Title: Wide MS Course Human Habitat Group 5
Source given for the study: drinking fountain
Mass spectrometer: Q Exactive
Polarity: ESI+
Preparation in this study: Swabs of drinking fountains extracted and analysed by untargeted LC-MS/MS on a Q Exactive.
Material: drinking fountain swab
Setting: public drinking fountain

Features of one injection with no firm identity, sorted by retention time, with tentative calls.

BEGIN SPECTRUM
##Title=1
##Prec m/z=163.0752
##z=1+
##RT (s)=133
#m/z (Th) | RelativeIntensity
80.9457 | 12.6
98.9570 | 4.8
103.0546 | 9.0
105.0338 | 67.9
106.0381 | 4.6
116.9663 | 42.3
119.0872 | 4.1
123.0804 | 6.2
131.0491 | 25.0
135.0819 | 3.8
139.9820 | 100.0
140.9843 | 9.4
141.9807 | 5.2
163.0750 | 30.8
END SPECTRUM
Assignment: The ion is C10H11O2+. Much of the strong signal is not assigned to this ion.

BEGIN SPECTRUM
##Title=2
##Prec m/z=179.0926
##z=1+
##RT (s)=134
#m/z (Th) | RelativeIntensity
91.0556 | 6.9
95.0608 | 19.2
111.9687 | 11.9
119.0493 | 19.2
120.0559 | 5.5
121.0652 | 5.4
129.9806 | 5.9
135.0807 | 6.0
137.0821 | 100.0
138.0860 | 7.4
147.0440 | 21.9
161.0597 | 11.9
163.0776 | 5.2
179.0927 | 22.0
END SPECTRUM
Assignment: Tentative composition C8H11N4O+. Confidence 0.80.
Annotated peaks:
95.0608 C5H7N2+ (loss of C3H4N2O)
120.0559 C6H6N3+ (loss of C2H5NO)
137.0821 C6H9N4+ (loss of C2H2O)
147.0440 C7H5N3O+•
161.0597 C8H7N3O+•
179.0927 C8H11N4O+ precursor

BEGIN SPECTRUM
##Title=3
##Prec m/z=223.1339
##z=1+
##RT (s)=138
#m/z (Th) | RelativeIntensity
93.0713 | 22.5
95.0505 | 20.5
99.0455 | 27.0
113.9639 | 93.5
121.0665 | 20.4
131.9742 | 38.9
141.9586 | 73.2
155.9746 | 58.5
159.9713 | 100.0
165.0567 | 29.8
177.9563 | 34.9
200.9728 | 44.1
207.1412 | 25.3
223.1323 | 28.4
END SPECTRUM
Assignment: No confident formula. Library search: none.

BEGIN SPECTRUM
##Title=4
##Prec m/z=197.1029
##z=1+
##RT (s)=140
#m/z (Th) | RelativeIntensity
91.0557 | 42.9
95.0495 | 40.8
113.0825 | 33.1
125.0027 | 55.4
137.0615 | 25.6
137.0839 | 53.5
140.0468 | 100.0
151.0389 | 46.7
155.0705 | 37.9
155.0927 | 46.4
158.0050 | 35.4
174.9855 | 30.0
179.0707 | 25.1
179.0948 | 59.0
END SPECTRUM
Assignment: The ion is C8H13N4O2+. This scan alone may not settle the call.

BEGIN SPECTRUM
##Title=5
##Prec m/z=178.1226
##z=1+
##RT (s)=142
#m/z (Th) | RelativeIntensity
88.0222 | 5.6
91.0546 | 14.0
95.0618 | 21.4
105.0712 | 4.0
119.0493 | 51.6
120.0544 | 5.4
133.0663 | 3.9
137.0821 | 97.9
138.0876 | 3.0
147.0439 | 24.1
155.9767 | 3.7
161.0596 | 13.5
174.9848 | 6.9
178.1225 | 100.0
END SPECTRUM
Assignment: The ion is C11H16NO+. This scan alone may not settle the call.

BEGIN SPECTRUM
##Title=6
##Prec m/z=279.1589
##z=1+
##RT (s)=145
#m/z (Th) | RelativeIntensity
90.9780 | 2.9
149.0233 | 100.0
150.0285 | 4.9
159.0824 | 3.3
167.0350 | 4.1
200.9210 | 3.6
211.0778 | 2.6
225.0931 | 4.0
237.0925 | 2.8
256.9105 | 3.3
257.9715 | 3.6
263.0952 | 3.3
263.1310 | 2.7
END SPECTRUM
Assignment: Ion C16H23O4+, likely [M+H]+ of C16H22O4; structure open. Likely class: Benzene and substituted derivatives. Confidence 0.89.
Annotated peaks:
149.0233 C8H5O3+
167.0350 C8H7O4+
Ranked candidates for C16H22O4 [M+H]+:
Diisobutyl phthalate, CC(C)COC(=O)c1ccccc1C(=O)OCC(C)C: 13%
Dibutyl phthalate, CCCCOC(=O)c1ccccc1C(=O)OCCCC: 6%
Octyl hydrogen phthalate, CCCCCCCCOC(=O)c1ccccc1C(=O)O: 4%
not listed: 77%

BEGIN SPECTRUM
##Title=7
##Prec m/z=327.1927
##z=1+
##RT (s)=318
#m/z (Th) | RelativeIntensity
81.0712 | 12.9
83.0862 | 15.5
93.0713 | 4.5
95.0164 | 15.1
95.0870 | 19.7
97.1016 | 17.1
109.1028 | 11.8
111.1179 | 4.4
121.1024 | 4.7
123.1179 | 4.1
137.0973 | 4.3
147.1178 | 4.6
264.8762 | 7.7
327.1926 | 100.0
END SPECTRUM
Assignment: The ion is C19H28NaO3+. Another ion of the same compound would help confirm this.

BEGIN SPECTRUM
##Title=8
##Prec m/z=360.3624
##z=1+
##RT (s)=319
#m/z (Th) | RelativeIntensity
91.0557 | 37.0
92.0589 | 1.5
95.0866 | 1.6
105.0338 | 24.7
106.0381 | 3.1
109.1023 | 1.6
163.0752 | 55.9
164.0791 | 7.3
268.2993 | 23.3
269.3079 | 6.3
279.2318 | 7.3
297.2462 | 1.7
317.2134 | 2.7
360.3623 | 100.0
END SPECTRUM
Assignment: The ion is C25H46N+.
